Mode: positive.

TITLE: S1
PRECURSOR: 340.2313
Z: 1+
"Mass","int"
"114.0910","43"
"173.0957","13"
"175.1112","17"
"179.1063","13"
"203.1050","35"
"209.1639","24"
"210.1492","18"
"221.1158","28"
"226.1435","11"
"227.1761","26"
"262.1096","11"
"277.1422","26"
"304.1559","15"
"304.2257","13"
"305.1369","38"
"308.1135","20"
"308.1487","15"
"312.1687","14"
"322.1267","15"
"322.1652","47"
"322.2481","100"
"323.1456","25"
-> Small ions: 114.0910 C6H12NO+. No confident formula. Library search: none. RT = 8.1 min

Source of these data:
Source given for the study: environmental samples
Acquired on: LTQ Orbitrap Elite
Study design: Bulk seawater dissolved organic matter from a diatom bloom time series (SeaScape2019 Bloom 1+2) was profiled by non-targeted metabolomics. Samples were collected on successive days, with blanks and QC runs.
Material: bulk seawater dissolved organic matter
Extract: solid phase extraction, PPL 200 mg
Data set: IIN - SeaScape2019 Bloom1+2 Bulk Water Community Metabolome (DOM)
